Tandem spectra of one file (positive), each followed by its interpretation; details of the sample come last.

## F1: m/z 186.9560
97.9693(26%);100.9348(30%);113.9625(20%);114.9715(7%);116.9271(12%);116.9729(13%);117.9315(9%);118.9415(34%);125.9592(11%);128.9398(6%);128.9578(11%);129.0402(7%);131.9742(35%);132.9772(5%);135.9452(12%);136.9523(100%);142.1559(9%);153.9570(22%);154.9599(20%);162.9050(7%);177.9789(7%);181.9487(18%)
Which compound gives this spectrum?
Likely inorganic or metal-containing ion. (p = 0.80). Retention time: 1 s.

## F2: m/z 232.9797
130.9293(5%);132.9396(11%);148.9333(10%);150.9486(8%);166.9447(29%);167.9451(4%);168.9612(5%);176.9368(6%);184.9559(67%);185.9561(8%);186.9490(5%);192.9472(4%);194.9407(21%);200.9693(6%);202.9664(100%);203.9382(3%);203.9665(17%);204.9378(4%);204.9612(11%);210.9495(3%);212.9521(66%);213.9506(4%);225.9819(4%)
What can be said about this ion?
Likely inorganic or metal-containing ion. (p = 0.80). Retention time: 5 s.

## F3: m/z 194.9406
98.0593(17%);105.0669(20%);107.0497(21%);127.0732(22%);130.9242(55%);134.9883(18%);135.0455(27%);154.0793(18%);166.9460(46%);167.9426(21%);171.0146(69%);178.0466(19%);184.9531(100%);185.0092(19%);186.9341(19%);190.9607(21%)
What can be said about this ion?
Neutral losses: CO to 166.9460, CH2O2 + H2O to 130.9242. Retention time: 11 s.

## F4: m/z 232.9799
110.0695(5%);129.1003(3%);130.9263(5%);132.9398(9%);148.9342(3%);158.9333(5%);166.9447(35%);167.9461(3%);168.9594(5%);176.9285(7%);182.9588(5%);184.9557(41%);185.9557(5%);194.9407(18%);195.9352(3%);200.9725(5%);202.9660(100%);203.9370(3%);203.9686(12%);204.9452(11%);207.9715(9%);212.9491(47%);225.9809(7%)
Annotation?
Likely inorganic or metal-containing ion. (p = 0.80). Retention time: 49 s.

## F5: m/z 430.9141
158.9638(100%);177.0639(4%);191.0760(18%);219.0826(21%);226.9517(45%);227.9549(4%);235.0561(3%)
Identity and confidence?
Reads as salt cluster ion (C6O6F9Na4+). (p = 0.95). Retention time: 56 s.

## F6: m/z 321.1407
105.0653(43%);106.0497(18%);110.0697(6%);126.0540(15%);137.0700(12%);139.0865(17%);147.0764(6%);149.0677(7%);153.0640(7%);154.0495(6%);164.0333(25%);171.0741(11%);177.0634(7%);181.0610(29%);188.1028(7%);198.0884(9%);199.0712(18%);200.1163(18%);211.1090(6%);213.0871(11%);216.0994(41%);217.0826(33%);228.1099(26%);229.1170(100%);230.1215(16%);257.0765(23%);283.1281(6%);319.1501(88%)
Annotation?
Low-mass fragments fit 154.0495 C7H8NO3+, 139.0865 C7H11N2O+, 106.0497 C3H8NO3+, 105.0653 C3H9N2O2+. Retention time: 58 s.

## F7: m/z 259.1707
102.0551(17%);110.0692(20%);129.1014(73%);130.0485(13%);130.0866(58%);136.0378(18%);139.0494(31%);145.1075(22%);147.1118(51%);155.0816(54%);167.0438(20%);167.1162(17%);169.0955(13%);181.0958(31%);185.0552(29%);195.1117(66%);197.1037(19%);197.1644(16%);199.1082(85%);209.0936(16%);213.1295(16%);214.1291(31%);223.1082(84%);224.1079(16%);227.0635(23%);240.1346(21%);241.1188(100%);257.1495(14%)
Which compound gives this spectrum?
The ion at 130.0866 would be the monomer if this is a proton-bound dimer. Retention time: 59 s.

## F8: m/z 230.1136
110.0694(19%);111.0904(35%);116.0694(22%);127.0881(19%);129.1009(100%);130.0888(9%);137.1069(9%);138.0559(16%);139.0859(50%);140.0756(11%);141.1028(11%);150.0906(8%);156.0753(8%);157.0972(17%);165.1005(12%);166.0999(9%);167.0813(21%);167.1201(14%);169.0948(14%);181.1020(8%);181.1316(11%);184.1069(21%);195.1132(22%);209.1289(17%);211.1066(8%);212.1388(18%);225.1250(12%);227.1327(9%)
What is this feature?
Best ion formula, uncertain: C9H16N3O4+. (p = 0.68). Retention time: 61 s.
Peak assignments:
- 184.1069 C8H14N3O2+ (CH2O2 lost)
- 167.0813 C8H11N2O2+ (CH5NO2 lost)
- 157.0972 C7H13N2O2+ (C2H3NO2 lost)
- 156.0753 C6H10N3O2+ (C3H6O2 lost)
- 139.0859 C7H11N2O+ (C2H5NO3 lost)
- 137.1069 C8H13N2+ (CH3NO4 lost)
- 129.1009 C6H13N2O+
- 116.0694 C5H10NO2+
- 111.0904 C6H11N2+

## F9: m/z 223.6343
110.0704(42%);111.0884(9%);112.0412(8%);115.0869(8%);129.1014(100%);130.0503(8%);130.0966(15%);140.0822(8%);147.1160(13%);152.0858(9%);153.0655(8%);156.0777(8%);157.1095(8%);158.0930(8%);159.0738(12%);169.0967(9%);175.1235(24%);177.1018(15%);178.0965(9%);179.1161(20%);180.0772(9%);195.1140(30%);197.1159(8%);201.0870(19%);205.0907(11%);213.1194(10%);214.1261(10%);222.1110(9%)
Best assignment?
No annotation. Retention time: 62 s.

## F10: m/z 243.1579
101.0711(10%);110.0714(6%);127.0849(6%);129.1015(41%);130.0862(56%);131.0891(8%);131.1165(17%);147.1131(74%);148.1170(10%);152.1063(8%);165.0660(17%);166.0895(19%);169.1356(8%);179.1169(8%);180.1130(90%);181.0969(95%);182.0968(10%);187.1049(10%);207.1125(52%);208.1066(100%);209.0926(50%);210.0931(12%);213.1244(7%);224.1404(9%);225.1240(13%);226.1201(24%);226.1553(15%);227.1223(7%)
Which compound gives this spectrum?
Unknown. Retention time: 68 s.

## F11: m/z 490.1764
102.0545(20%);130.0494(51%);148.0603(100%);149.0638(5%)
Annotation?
Reads as magnesium adduct ion (MgC17H30N4O11+). (p = 0.56). Retention time: 69 s.

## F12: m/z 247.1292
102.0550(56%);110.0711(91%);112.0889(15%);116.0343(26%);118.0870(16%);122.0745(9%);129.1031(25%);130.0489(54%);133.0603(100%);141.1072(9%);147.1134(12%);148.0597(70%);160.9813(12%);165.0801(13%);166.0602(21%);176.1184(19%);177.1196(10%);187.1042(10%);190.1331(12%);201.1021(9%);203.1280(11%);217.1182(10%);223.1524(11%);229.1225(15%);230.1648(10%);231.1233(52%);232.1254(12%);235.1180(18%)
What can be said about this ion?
Best ion formula, uncertain: C10H19N2O5+. A better scan would help confirm this. Retention time: 70 s.

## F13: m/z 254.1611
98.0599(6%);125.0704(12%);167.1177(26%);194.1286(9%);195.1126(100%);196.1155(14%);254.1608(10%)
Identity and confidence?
[M+H]+ of C11H19N5O2; a weak lead is Verpacamide A, NC(N)=NCCCC1NC(=O)C2CCCN2C1=O or something close to it. Likely class: Carboxylic acids and derivatives. (p = 0.59). Retention time: 76 s.
Chance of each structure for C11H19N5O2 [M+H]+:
- Verpacamide A, NC(N)=NCCCC1NC(=O)C2CCCN2C1=O 59%
- something else 41%
Peak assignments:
- 254.1608 C11H20N5O2+ (precursor)
- 195.1126 C10H15N2O2+ (CH5N3 lost)
- 194.1286 C10H16N3O+ (CH4N2O lost)
- 167.1177 C9H15N2O+ (C2H5N3O lost)
- 125.0704 C6H9N2O+
- 98.0599 C5H8NO+

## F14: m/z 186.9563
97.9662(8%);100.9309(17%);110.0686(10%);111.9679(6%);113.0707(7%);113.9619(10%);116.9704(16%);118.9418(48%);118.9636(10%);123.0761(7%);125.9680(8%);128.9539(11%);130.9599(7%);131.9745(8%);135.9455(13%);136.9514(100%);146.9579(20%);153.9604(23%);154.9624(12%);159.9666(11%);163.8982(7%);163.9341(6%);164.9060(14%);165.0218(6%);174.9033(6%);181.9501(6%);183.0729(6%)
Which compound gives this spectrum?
Likely inorganic or metal-containing ion. (p = 0.80). Retention time: 90 s.

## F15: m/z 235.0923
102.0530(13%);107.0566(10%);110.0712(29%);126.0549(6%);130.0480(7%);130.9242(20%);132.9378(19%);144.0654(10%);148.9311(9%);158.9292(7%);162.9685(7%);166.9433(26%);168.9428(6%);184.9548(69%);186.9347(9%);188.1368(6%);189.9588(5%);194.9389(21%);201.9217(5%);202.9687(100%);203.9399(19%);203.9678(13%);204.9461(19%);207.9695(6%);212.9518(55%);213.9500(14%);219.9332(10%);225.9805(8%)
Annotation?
Best ion formula, uncertain: C8H15N2O6+. A better scan would help confirm this. Some main peaks are unassigned, so the spectrum may be mixed. Retention time: 90 s.

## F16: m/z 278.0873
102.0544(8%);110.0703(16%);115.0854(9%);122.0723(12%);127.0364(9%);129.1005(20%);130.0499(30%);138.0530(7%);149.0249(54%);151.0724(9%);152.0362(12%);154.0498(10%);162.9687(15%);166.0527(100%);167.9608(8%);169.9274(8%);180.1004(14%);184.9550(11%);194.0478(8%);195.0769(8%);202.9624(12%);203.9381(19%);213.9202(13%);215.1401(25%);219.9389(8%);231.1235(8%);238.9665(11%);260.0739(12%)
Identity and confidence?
Best ion formula, uncertain: C10H16NO8+. This ion alone may not settle the call. Some main peaks are unassigned, so the spectrum may be mixed. Retention time: 94 s.

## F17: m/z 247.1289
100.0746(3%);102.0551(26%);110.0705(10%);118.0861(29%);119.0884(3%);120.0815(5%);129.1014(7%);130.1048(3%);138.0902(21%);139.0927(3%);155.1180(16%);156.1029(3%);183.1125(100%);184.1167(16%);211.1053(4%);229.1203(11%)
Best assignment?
[M+H]+ of C10H18N2O5; a weak lead is H-glu-val-oh, CC(C)C(NC(=O)C(N)CCC(=O)O)C(=O)O or something close to it. (p = 0.61). Retention time: 95 s.
Chance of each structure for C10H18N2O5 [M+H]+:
- H-glu-val-oh, CC(C)C(NC(=O)C(N)CCC(=O)O)C(=O)O 61%
- something else 39%
Peak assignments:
- 183.1125 C9H15N2O2+ (CH2O2 + H2O lost)
- 155.1180 C8H15N2O+ (C2H4O4 lost)
- 138.0902 C8H12NO+
- 129.1014 C6H13N2O+
- 118.0861 C5H12NO2+
- 102.0551 C4H8NO2+

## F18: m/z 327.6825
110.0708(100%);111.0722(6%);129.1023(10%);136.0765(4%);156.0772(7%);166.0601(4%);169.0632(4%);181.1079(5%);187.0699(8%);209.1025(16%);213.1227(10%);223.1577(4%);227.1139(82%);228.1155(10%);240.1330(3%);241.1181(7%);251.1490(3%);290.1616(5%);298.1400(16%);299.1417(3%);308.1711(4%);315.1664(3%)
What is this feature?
Low-mass fragments fit 110.0708 C5H8N3+. Commonly read as 110.0708 (histidine immonium), though other structures fit. Retention time: 95 s.

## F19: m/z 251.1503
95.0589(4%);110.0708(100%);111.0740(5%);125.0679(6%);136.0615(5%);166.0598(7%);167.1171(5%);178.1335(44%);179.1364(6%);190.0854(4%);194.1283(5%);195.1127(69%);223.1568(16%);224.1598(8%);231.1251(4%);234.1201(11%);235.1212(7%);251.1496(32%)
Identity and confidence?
Ion C12H19N4O2+, likely [M+H]+ of C12H18N4O2; structure open. Likely class: Carboxylic acids and derivatives. (p = 0.83). Retention time: 100 s.
Chance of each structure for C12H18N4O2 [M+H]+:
- Cyclo(histidyl-leucyl), CC(C)CC1NC(=O)C(Cc2cnc[nH]2)NC1=O 37%
- something else 63%
Peak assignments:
- 251.1496 C12H19N4O2+ (precursor)
- 195.1127 C10H15N2O2+ (C2H4N2 lost)
- 194.1283 C10H16N3O+ (C2H3NO lost)
- 178.1335 C10H16N3+ (C2H3NO2 lost)
- 167.1171 C9H15N2O+ (C3H4N2O lost)
- 166.0598 C7H8N3O2+ (C5H11N lost)
- 110.0708 C5H8N3+

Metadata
Mass spectrometer: maXis
Study design: Cutibacterium acnes and Staphylococcus aureus skin bacteria were grown alone and together in BHI medium under anaerobic conditions for several days. Culture supernatants were profiled by LC-MS/MS to find metabolites changed by coculture, alongside medium and analysis blanks.
Preparation in this study: Supernatant freeze-dried, extracted with methanol-water (4:1); UPLC C18 Kinetex 1.7 um 50x2.1 mm, maXis Q-TOF, ESI positive.
Run type: medium control
Time: day 6
Extract: methanol-water (4:1)
Medium: BHI broth, anaerobic
Dataset: C.acnes and S.aureus BHI coculture
